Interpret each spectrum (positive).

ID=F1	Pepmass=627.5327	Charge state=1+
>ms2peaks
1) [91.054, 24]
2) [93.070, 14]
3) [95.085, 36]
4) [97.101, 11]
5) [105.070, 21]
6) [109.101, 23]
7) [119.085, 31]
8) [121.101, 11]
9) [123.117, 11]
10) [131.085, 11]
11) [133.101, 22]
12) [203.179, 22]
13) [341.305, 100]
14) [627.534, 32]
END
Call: Best ion formula, uncertain: C41H71O4+. Elutes at 16.9 min.
Annotated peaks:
- m/z 627.534 precursor
- m/z 341.305 C21H41O3+
- m/z 203.179 C15H23+
- m/z 133.101 C10H13+
- m/z 131.085 C10H11+
- m/z 123.117 C9H15+
- m/z 121.101 C9H13+
- m/z 119.085 C9H11+
- m/z 109.101 C8H13+
- m/z 105.070 C8H9+
- m/z 97.101 C7H13+
- m/z 95.085 C7H11+
- m/z 93.070 C7H9+
- m/z 91.054 C7H7+

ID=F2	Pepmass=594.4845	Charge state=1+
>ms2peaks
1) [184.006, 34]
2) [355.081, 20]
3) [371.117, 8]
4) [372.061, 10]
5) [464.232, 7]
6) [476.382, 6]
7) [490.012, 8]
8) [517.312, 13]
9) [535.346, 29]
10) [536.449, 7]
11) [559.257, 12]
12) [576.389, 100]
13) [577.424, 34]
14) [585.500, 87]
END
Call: Ion formula C32H69NO6P+; adduct and structure open. A better scan would help confirm this. Much of the strong signal is not assigned to this ion. Elutes at 17.2 min.

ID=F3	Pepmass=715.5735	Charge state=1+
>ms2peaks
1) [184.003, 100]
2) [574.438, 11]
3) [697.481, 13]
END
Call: Best ion formula, uncertain: C40H80N2O6P+. A better scan would help confirm this. Elutes at 17.5 min.

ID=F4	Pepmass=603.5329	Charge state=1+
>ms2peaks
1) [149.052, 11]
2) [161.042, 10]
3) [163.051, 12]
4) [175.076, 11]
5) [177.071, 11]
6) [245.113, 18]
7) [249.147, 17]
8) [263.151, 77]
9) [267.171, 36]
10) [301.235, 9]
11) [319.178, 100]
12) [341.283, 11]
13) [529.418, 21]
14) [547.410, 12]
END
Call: Ion formula C39H71O4+; adduct and structure open. A better scan would help confirm this. Much of the strong signal is not assigned to this ion. Elutes at 17.2 min.

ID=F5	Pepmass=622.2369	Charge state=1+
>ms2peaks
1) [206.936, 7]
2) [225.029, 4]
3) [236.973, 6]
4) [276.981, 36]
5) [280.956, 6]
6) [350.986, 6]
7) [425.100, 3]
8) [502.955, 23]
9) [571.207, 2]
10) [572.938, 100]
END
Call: Reads as siloxane background ion. A better scan would help confirm this. (p = 0.93). Elutes at 16.1 min.

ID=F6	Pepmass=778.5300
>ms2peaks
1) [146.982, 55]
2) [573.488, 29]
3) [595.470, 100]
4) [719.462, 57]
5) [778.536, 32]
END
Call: Best ion formula, uncertain: C42H78NNaO8P+. Likely class: Glycerophospholipids. (p = 0.51). Elutes at 17.5 min.
Annotated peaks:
- m/z 778.536 precursor
- m/z 719.462 C39H69NaO8P+
- m/z 573.488 C37H65O4+
- m/z 146.982 C2H5NaO4P+

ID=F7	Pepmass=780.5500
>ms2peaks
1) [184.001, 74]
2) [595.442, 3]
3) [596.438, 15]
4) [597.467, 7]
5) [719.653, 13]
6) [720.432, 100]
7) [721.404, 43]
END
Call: Ion formula C44H79NO8P+; adduct and structure open. A better scan would help confirm this. Much of the strong signal is not assigned to this ion. Elutes at 17.6 min.

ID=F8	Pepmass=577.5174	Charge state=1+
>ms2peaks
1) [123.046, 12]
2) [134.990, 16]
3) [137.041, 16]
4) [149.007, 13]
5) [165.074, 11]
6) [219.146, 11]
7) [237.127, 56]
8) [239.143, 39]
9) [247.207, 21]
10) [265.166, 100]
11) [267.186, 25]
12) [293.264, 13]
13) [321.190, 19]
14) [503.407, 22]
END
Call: Ion formula C37H69O4+; adduct and structure open. A better scan would help confirm this. Elutes at 16.7 min.

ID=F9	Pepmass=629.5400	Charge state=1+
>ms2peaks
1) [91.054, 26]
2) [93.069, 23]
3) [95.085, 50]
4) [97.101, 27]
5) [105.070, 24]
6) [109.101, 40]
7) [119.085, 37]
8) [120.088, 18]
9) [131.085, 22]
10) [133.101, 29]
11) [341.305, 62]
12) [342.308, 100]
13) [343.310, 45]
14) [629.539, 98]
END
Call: Best ion formula, uncertain: C41H71O4+. Likely class: Glycerolipids. The selected precursor is its M+2 isotope peak. (p = 0.84). Elutes at 17.0 min.

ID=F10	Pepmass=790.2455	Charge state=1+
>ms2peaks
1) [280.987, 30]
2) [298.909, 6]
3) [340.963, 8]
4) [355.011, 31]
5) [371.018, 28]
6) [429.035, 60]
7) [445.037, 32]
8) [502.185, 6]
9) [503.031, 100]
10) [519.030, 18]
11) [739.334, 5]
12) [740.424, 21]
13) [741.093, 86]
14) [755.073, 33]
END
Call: Reads as siloxane background ion. A better scan would help confirm this. (p = 0.93). Elutes at 17.1 min.

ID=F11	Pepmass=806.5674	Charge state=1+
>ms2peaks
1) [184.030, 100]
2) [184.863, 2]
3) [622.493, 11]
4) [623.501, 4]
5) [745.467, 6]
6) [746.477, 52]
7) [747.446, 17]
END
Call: C46H81NO8P+; most likely C46H80NO8P as [M+H]+. No structure assigned. Likely class: Glycerophospholipids. A better scan would help confirm this. (p = 0.79). Elutes at 17.5 min.
Annotated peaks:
- m/z 622.493 C37H69NO4P+

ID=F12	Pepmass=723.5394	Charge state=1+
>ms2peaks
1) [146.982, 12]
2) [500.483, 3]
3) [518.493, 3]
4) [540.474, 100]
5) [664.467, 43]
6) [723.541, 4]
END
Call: A weak lead: SM 34:2;O2, C39H77N2O6P, [M+Na]+. (p = 0.55). Elutes at 16.5 min.
Annotated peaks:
- m/z 723.541 precursor
- m/z 664.467 C36H68NNaO6P+
- m/z 146.982 C2H5NaO4P+

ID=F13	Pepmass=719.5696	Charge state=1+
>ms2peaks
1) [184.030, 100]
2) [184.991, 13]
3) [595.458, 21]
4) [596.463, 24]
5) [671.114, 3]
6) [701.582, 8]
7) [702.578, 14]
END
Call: Best ion formula, uncertain: C39H80N2O7P+. A better scan would help confirm this. Elutes at 17.5 min.

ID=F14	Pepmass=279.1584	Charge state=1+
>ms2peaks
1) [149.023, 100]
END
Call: C16H23O4+; most likely C16H22O4 as [M+H]+. No structure assigned. Likely class: Benzene and substituted derivatives. A better scan would help confirm this. (p = 0.89). Elutes at 18.0 min.
Annotated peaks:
- m/z 149.023 C8H5O3+
Structure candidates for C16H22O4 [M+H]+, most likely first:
- Dibutyl phthalate, CCCCOC(=O)c1ccccc1C(=O)OCCCC: 0.31
- Diisobutyl phthalate, CC(C)COC(=O)c1ccccc1C(=O)OCC(C)C: 0.07
- Octyl hydrogen phthalate, CCCCCCCCOC(=O)c1ccccc1C(=O)O: 0.05
- something else: 0.57

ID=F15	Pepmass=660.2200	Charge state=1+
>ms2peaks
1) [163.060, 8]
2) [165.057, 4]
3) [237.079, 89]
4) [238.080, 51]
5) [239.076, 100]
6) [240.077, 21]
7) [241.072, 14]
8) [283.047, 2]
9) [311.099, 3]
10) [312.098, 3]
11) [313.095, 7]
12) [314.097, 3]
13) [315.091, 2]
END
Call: Formula candidates: C31H38N3O11S+ (98% of fragment height). Elutes at 16.4 min.

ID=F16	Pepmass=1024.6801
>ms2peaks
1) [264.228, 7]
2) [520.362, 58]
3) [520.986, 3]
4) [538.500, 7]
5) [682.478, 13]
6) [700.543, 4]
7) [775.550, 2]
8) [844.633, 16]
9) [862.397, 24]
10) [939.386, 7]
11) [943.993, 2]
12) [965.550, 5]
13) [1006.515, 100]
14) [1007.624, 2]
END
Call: Best ion formula, uncertain: C52H98NO18+. A better scan would help confirm this. Much of the strong signal is not assigned to this ion. Elutes at 17.7 min.

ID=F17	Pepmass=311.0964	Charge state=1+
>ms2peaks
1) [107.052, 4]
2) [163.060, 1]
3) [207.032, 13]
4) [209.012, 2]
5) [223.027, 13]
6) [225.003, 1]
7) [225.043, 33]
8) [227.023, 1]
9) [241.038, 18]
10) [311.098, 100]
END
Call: Reads as siloxane background ion. (p = 0.95). Elutes at 16.5 min.

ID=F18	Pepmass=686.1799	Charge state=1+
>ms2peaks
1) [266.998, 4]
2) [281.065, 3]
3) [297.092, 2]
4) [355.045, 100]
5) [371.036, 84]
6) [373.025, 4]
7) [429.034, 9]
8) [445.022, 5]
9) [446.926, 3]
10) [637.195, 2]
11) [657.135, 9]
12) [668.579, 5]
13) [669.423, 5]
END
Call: Reads as siloxane background ion. A better scan would help confirm this. (p = 0.93). Elutes at 16.1 min.

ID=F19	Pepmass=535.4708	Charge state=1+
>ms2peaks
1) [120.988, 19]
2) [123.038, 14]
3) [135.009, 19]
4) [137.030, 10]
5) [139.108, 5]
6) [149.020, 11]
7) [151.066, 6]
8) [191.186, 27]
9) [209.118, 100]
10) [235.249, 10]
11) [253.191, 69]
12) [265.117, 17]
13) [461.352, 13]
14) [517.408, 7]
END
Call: Best ion formula, uncertain: C34H63O4+. Elutes at 18.0 min.

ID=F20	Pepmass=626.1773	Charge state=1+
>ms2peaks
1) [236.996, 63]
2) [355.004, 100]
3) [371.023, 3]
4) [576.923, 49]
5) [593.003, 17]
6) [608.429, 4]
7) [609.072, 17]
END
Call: Reads as siloxane background ion. A better scan would help confirm this. (p = 0.93). Elutes at 17.8 min.

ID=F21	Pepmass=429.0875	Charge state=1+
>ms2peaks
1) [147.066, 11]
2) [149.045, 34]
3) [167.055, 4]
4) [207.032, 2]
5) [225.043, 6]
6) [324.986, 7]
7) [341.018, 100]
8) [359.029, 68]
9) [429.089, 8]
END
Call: Reads as siloxane background ion. (p = 0.95). Elutes at 16.1 min.

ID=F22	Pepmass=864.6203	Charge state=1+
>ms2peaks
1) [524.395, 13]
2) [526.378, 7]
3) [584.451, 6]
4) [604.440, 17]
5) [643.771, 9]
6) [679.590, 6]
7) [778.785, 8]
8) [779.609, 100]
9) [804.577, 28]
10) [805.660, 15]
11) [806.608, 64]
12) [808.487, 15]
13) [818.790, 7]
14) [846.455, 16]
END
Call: Best ion formula, uncertain: C46H90NO11S+. A better scan would help confirm this. Elutes at 17.3 min.

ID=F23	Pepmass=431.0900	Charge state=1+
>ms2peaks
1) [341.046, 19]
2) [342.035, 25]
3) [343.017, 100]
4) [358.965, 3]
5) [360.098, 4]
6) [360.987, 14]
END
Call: Reads as inorganic or metal-containing ion. A better scan would help confirm this. (p = 0.66). Elutes at 16.2 min.

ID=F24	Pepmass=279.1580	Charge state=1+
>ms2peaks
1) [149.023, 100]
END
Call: C16H23O4+; most likely C16H22O4 as [M+H]+. No structure assigned. Likely class: Benzene and substituted derivatives. (p = 0.79). Elutes at 16.9 min.
Annotated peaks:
- m/z 149.023 C8H5O3+
Structure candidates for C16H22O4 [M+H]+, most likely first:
- Dibutyl phthalate, CCCCOC(=O)c1ccccc1C(=O)OCCCC: 0.27
- Diisobutyl phthalate, CC(C)COC(=O)c1ccccc1C(=O)OCC(C)C: 0.05
- Octyl hydrogen phthalate, CCCCCCCCOC(=O)c1ccccc1C(=O)O: 0.05
- something else: 0.63

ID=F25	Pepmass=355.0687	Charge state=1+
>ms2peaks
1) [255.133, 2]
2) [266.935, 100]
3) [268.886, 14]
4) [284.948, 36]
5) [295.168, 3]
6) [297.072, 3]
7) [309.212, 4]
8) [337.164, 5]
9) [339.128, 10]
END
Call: Reads as siloxane background ion. A better scan would help confirm this. (p = 0.93). Elutes at 17.8 min.

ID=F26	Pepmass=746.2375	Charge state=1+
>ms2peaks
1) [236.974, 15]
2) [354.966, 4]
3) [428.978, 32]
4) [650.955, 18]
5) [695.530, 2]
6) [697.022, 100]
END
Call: Reads as siloxane background ion. A better scan would help confirm this. (p = 0.93). Elutes at 16.0 min.

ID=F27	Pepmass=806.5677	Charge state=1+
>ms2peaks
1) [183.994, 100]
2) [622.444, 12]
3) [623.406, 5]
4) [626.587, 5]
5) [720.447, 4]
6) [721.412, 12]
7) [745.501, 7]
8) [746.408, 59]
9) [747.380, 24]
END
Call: C46H81NO8P+; most likely C46H80NO8P as [M+H]+. No structure assigned. Likely class: Glycerophospholipids. A better scan would help confirm this. (p = 0.79). Elutes at 18.0 min.
Annotated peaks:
- m/z 626.587 C42H76NO2+
- m/z 623.406 C35H60O7P+
- m/z 622.444 C32H65NO8P+

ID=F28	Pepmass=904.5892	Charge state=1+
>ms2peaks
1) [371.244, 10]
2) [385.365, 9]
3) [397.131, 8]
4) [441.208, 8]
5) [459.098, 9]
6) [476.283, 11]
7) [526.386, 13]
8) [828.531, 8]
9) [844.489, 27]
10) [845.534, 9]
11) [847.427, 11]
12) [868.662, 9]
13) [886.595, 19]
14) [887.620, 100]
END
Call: Best ion formula, uncertain: C47H87NO13P+. A better scan would help confirm this. Much of the strong signal is not assigned to this ion. Elutes at 16.9 min.

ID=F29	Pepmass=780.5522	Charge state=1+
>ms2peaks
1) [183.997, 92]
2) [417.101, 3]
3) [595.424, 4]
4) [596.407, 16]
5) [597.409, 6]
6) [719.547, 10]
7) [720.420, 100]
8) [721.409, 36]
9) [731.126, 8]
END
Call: Best ion formula, uncertain: C44H79NO8P+. Much of the strong signal is not assigned to this ion. Elutes at 17.1 min.

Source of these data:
Organism or sample type: Homo sapiens
Acquired on: LTQ Velos ETD
Run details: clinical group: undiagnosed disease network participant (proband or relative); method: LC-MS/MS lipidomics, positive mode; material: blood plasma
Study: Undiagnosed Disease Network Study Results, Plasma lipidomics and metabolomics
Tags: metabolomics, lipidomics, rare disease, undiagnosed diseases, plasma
